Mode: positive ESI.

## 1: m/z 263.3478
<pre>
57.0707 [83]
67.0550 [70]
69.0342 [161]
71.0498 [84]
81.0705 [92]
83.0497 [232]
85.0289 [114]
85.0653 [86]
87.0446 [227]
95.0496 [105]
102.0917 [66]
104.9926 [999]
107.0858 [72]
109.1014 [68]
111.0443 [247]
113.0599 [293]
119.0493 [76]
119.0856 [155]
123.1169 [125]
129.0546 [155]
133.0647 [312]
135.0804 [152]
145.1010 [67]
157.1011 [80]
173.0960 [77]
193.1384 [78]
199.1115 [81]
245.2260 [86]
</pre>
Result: By mass alone: 57.0707 C4H9+. No confident formula. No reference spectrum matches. CE 25.

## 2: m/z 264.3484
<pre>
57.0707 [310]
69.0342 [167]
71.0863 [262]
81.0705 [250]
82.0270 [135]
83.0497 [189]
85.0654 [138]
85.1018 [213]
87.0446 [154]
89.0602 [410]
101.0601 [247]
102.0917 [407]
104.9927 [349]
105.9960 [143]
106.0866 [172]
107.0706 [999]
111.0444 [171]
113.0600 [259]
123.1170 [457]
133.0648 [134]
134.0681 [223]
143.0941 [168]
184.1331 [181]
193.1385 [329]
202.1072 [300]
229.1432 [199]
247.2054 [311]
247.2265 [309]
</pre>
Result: By mass alone: 57.0707 C4H9+. No confident formula. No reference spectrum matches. CE 25.

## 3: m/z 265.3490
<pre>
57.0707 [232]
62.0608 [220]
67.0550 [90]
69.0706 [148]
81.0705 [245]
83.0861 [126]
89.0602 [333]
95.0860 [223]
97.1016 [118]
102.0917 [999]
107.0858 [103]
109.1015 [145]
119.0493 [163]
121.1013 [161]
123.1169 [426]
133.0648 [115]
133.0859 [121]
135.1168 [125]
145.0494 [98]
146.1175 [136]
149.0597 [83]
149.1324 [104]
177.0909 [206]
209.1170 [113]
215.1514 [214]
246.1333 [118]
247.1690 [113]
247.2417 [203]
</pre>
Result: By mass alone: 62.0608 C2H8NO+, 57.0707 C4H9+. No confident formula. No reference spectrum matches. CE 25.

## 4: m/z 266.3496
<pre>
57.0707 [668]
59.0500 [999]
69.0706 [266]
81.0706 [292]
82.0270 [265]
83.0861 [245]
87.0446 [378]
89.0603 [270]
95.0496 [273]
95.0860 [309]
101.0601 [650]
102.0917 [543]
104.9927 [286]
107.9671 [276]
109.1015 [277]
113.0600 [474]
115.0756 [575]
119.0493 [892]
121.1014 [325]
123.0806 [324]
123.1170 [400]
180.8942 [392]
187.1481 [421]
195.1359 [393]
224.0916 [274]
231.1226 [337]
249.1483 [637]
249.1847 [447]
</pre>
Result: By mass alone: 59.0500 C3H7O+, 57.0707 C4H9+. No confident formula. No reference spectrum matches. CE 25.

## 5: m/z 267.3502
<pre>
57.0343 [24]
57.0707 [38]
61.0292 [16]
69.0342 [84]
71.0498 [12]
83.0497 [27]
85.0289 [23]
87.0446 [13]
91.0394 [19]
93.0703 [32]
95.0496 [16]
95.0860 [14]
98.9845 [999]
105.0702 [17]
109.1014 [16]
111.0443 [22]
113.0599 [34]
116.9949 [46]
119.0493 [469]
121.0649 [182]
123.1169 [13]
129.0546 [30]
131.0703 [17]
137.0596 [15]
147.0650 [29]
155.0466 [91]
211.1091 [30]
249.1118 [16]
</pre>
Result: No confident formula. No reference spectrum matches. CE 25.

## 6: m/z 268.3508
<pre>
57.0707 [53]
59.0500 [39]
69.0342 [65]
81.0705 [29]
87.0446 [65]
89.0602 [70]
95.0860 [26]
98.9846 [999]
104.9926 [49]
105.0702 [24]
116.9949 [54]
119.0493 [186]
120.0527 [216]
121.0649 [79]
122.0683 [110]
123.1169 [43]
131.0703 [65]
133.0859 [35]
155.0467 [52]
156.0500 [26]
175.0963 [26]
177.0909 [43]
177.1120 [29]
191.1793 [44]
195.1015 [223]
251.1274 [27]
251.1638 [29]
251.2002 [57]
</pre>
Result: By mass alone: 57.0707 C4H9+. No confident formula. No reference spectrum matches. CE 25.

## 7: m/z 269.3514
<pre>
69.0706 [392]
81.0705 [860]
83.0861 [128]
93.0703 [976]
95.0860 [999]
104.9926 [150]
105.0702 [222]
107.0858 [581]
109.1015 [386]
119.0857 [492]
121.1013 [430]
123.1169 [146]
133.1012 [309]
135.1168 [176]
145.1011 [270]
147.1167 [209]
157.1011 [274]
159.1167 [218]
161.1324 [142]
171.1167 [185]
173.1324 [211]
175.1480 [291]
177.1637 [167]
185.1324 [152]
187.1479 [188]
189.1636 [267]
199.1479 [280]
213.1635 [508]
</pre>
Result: By mass alone: 69.0706 C5H9+. No confident formula. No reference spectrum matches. CE 25.

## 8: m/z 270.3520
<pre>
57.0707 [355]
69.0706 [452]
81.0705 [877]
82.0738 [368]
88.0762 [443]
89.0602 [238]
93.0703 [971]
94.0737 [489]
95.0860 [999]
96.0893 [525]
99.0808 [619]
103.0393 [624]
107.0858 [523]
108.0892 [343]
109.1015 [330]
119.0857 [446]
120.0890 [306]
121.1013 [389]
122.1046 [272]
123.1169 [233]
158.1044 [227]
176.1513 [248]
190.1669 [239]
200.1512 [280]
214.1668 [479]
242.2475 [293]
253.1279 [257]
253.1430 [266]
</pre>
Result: By mass alone: 69.0706 C5H9+, 57.0707 C4H9+. No confident formula. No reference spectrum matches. CE 25.

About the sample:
Organism: Mus musculus
Instrument: Thermo Q Exactive Plus Orbitrap
Treatment: vehicle (PBS)
Material: liver
Time: 12 weeks
This injection: condition: PBS; chromatography: None (Direct infusion); sample source: Liver
Dataset: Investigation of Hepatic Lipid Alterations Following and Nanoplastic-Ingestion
